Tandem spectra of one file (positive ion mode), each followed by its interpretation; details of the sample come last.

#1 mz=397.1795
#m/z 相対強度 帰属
131.004 25
137.087 21
148.077 84 C9H10NO+
164.072 27
164.108 38
176.108 128 C11H14NO+
188.109 32
190.126 30
192.105 23
192.141 173 C12H18NO+
204.104 24
216.141 126 C14H18NO+
217.145 29
234.151 999 C14H20NO2+
235.156 144
Call: Tentative composition C19H29N2O5S+. Likely class: Carboxylic acids and derivatives. A better scan would help confirm this. RT 3.6 min.

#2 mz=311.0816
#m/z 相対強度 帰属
92.052 264 C6H6N+ (*c1ccc(N)cc1)
93.057 23
108.047 394 C6H6NO+
109.050 22
125.060 26
127.052 43 C5H7N2O2+
141.056 46 C7H9O3+
154.063 113 C6H8N3O2+ (*Nc1cc(OC)nc(OC)n1)
155.070 64
156.013 378 C6H6NO2S+ (*S(=O)(=O)c1ccc(N)cc1)
156.079 999 C6H10N3O2+ (*Nc1cc(OC)nc(OC)n1)
157.081 60
173.061 87
218.025 90 C6H8N3O4S+ (*S(=O)(=O)Nc1cc(OC)nc(OC)n1)
230.082 44
245.105 116 C12H13N4O2+ loss of H2O2S
311.083 159 precursor
Call: [M+H]+ of C12H14N4O4S, probably Sulfadimethoxine, COc1cc(NS(=O)(=O)c2ccc(N)cc2)nc(OC)n1. Likely class: Benzene and substituted derivatives. RT 3.9 min.
Structure candidates for C12H14N4O4S [M+H]+, most likely first: Sulfadimethoxine, COc1cc(NS(=O)(=O)c2ccc(N)cc2)nc(OC)n1, p=0.79 | sulphamoprine, COc1cc(OC)nc(NS(=O)(=O)c2ccc(N)cc2)n1, p=0.09 | Sulfadoxine, COc1ncnc(NS(=O)(=O)c2ccc(N)cc2)c1OC, p=0.05 | other, p=0.07

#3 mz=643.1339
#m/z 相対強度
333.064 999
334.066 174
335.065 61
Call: Tentative composition C24H28N8NaO8S2+. RT 3.9 min.

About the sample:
Species: Mus musculus
Acquired on: maXis
Genotype: TH-Cre
Treatment: activating DREADD virus with C21
Time: day 1 of C21
Material: feces
Tags: mouse, enteric nervous system
Accession: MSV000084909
